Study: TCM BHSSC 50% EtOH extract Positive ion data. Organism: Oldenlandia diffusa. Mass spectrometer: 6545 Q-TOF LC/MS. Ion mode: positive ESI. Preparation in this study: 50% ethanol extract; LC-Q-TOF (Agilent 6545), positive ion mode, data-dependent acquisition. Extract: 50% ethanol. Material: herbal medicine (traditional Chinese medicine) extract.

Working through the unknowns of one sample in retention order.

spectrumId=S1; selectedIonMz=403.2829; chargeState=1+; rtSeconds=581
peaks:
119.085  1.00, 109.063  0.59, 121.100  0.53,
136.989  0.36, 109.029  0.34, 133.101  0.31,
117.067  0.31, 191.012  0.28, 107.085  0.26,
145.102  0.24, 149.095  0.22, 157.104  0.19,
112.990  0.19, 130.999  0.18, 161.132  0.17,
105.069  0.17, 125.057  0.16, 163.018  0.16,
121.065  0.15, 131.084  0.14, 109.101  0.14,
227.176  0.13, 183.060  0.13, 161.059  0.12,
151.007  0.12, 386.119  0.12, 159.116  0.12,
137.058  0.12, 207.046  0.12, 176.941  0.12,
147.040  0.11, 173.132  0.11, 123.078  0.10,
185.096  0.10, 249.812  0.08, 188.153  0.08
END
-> Best ion formula, uncertain: C25H39O4+.
Fragment ions: 185.096 = C13H13O+ | 173.132 = C13H17+ | 161.132 = C12H17+ | 161.059 = C10H9O2+ | 159.116 = C12H15+ | 149.095 = C10H13O+ | 145.102 = C11H13+ | 137.058 = C8H9O2+ | 131.084 = C10H11+ | 121.065 = C8H9O+ | 119.085 = C9H11+ | 109.101 = C8H13+ | 109.029 = C6H5O2+ | 107.085 = C8H11+ | 105.069 = C8H9+

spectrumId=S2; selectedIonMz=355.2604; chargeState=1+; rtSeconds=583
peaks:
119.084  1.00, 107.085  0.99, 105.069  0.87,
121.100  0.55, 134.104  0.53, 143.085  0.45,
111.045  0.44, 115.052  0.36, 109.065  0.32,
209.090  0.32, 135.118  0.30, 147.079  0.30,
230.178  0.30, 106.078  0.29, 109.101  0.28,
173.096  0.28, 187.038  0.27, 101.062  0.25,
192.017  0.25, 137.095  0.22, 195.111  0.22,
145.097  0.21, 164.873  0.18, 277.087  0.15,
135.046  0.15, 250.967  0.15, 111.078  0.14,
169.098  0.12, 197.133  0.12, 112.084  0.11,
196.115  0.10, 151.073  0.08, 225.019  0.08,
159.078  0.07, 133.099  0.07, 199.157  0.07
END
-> By mass alone: 109.101 C8H13+, 107.085 C8H11+. No formula scored well. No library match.

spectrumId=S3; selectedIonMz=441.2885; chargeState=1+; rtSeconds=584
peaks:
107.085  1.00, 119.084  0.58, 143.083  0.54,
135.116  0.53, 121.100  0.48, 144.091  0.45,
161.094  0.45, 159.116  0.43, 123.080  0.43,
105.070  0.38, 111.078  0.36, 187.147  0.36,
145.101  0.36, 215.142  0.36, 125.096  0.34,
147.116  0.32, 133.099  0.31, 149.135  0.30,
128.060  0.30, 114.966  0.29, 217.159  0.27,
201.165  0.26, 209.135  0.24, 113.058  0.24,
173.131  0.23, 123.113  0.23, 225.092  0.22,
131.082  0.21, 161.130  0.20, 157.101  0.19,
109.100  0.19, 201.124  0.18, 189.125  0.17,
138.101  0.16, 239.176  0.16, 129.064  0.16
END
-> By mass alone: 159.116 C12H15+, 157.101 C12H13+, 145.101 C11H13+, 105.070 C8H9+. No formula scored well. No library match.

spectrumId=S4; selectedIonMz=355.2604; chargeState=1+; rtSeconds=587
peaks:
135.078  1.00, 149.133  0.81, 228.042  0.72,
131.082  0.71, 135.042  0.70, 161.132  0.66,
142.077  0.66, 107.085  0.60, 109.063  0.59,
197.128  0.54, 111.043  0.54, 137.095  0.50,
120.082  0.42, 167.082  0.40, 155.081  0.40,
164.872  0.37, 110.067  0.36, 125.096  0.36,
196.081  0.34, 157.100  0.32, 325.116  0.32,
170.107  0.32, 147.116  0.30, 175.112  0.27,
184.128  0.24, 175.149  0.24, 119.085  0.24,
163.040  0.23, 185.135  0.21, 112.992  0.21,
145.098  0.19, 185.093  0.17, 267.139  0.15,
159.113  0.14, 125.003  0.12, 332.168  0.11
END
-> By mass alone: 161.132 C12H17+, 149.133 C11H17+, 119.085 C9H11+. No formula scored well. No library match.

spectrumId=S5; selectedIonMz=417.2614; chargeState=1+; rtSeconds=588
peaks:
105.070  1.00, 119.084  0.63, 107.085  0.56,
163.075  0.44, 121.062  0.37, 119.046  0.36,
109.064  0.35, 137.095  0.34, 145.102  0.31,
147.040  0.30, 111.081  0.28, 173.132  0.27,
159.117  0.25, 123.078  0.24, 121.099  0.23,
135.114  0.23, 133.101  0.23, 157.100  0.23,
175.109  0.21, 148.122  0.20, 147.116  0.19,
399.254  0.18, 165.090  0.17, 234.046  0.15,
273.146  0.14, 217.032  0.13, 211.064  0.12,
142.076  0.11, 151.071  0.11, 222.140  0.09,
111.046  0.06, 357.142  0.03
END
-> Best ion formula, uncertain: C25H37O5+.
Fragment ions: 399.254 = C25H35O4+ (loss of H2O) | 273.146 = C17H21O3+ | 173.132 = C13H17+ | 165.090 = C10H13O2+ | 163.075 = C10H11O2+ | 159.117 = C12H15+ | 157.100 = C12H13+ | 147.116 = C11H15+ | 145.102 = C11H13+ | 137.095 = C9H13O+ | 119.084 = C9H11+ | 111.081 = C7H11O+ | 109.064 = C7H9O+ | 107.085 = C8H11+ | 105.070 = C8H9+

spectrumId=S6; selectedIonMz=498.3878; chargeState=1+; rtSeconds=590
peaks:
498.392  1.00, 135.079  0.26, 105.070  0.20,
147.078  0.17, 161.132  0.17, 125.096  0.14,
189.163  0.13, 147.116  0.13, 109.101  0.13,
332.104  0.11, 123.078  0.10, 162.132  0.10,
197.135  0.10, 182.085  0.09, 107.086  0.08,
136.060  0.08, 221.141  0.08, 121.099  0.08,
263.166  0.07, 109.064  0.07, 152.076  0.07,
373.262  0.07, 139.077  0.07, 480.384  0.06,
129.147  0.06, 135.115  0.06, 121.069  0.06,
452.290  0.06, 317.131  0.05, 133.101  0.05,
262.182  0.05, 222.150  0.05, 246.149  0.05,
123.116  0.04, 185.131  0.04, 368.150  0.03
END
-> By mass alone: 161.132 C12H17+, 109.101 C8H13+, 107.086 C8H11+, 105.070 C8H9+. No formula scored well. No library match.

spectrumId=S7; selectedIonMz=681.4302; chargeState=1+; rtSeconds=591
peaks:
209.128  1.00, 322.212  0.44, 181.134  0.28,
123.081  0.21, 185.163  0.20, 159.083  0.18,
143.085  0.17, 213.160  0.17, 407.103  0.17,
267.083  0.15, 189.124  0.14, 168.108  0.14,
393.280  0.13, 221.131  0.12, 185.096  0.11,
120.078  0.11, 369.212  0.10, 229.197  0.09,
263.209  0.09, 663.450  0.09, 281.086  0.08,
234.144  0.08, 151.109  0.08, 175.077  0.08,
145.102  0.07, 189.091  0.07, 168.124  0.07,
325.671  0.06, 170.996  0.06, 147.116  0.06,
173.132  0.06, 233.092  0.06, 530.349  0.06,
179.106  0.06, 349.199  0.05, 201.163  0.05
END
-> By mass alone: 173.132 C13H17+, 145.102 C11H13+. No formula scored well. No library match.

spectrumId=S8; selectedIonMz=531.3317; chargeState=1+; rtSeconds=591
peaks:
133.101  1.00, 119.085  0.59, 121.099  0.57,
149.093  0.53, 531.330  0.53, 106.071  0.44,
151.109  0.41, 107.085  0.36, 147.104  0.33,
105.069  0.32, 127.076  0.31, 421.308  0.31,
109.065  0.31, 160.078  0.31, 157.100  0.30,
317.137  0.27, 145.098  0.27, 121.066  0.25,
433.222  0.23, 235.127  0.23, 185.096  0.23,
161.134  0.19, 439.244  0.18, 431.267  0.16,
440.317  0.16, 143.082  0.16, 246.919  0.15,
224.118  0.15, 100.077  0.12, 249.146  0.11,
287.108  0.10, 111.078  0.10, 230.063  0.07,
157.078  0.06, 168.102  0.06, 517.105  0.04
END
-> Best ion formula, uncertain: C31H47O7+.
Fragment ions: 531.330 = precursor | 433.222 = C24H33O7+ (loss of C7H14) | 421.308 = C29H41O2+ | 317.137 = C18H21O5+ | 249.146 = C15H21O3+ | 185.096 = C13H13O+ | 157.100 = C12H13+ | 127.076 = C7H11O2+ | 121.066 = C8H9O+ | 119.085 = C9H11+ | 109.065 = C7H9O+ | 107.085 = C8H11+ | 105.069 = C8H9+

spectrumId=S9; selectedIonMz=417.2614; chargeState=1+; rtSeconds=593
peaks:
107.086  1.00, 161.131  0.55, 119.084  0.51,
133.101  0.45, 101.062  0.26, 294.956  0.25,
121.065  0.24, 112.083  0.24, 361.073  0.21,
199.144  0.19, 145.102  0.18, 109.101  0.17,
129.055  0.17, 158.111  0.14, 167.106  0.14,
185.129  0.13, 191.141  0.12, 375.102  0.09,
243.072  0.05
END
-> Best ion formula, uncertain: C25H37O5+. A better scan would help confirm this.
Fragment ions: 191.141 = C13H19O+ | 167.106 = C10H15O2+ | 161.131 = C12H17+ | 145.102 = C11H13+ | 129.055 = C6H9O3+ | 121.065 = C8H9O+ | 119.084 = C9H11+ | 109.101 = C8H13+ | 107.086 = C8H11+

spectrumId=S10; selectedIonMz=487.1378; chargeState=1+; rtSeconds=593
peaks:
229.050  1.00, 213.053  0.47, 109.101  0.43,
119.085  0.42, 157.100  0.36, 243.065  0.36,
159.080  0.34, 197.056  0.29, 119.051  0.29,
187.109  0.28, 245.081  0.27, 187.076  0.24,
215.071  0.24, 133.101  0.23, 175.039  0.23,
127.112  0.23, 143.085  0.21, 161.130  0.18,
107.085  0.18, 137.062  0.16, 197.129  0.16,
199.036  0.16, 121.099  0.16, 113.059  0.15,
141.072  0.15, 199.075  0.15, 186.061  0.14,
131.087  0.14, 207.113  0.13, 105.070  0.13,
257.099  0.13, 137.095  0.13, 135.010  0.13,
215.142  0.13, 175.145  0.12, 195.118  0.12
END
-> By mass alone: 143.085 C11H11+, 127.112 C8H15O+, 119.085 C9H11+, 109.101 C8H13+, 107.085 C8H11+, 105.070 C8H9+. Tentative formulas, best first: C23H28NaO8S+ (100% of fragment height). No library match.

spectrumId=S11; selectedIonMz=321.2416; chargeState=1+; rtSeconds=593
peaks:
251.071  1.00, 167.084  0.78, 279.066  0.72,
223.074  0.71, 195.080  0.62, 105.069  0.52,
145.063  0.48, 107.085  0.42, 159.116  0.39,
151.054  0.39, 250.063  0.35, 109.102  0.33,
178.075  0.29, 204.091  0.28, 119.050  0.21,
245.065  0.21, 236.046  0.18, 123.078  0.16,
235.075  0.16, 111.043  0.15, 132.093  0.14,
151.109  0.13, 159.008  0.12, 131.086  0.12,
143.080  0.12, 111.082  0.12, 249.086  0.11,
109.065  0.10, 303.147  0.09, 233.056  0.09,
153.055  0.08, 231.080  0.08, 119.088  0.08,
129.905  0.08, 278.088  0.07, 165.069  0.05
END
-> Best ion formula, uncertain: C20H33O3+. Some main peaks are unassigned, so the spectrum may be mixed.

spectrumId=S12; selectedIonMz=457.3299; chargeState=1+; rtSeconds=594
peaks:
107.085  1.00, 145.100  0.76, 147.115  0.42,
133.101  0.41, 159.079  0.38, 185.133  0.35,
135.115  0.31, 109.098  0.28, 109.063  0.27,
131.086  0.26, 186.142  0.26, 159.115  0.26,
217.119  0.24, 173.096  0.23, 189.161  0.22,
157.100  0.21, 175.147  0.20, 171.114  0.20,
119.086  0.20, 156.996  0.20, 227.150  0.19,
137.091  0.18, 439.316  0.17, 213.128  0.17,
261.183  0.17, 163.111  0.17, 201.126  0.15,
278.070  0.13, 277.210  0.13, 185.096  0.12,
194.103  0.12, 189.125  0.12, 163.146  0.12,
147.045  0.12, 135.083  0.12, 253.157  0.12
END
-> Best ion formula, uncertain: C29H45O4+.
Possible structures for C29H44O4 [M+H]+ (probability): CC(C)=CCCC1=C2C(CC3(C)C2CC(O)C2C4(C)CCC(O)C(C)C4CCC23C)OC1=O: 0.29 | something else: 0.71
Fragment ions: 439.316 = C29H43O3+ (loss of H2O) | 261.183 = C17H25O2+ | 253.157 = C18H21O+ | 213.128 = C15H17O+ | 201.126 = C14H17O+ | 189.161 = C14H21+ | 185.133 = C14H17+ | 185.096 = C13H13O+ | 175.147 = C13H19+ | 173.096 = C12H13O+ | 163.111 = C11H15O+ | 159.115 = C12H15+ | 159.079 = C11H11O+ | 157.100 = C12H13+ | 147.115 = C11H15+ | 147.045 = C9H7O2+ | 145.100 = C11H13+ | 135.115 = C10H15+ | 131.086 = C10H11+ | 119.086 = C9H11+ | 109.063 = C7H9O+ | 107.085 = C8H11+

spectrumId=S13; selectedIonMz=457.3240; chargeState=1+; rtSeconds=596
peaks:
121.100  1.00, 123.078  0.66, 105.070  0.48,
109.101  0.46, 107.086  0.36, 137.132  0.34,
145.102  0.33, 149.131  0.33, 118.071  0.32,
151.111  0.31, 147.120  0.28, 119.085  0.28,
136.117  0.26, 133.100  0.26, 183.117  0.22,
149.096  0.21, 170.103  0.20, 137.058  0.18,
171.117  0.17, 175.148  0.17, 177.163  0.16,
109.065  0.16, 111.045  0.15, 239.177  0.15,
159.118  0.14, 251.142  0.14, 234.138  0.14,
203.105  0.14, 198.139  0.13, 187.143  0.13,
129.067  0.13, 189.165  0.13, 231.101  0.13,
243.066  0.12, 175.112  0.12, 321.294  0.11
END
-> By mass alone: 171.117 C13H15+, 145.102 C11H13+, 119.085 C9H11+, 109.101 C8H13+, 107.086 C8H11+, 105.070 C8H9+. No formula scored well. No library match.

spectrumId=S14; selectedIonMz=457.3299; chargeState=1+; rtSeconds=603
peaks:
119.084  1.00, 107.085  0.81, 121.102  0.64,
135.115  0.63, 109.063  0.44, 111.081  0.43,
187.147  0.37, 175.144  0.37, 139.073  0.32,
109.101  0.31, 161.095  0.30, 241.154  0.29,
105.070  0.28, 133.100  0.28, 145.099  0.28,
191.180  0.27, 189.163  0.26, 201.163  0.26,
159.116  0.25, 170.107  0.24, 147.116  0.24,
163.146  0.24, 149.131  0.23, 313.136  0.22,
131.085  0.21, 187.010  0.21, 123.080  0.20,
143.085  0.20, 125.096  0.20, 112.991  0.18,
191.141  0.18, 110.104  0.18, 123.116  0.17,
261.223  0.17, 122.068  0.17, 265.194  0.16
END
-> Best ion formula, uncertain: C29H45O4+.
Fragment ions: 265.194 = C20H25+ | 201.163 = C15H21+ | 191.180 = C14H23+ | 191.141 = C13H19O+ | 189.163 = C14H21+ | 187.147 = C14H19+ | 161.095 = C11H13O+ | 159.116 = C12H15+ | 149.131 = C11H17+ | 147.116 = C11H15+ | 143.085 = C11H11+ | 135.115 = C10H15+ | 131.085 = C10H11+ | 125.096 = C8H13O+ | 123.116 = C9H15+ | 123.080 = C8H11O+ | 119.084 = C9H11+ | 111.081 = C7H11O+ | 109.101 = C8H13+ | 109.063 = C7H9O+ | 107.085 = C8H11+ | 105.070 = C8H9+

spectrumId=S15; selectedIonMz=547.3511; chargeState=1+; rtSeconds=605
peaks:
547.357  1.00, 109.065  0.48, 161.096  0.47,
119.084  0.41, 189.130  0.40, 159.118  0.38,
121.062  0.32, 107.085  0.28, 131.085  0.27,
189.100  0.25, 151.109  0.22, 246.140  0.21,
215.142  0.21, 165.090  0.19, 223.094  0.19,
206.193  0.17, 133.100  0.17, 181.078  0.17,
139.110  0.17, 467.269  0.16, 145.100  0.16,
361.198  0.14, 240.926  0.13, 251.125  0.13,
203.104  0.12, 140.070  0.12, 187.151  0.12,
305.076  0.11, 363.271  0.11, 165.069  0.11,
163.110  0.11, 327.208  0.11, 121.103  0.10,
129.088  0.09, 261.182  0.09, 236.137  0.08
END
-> By mass alone: 131.085 C10H11+. No formula scored well. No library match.
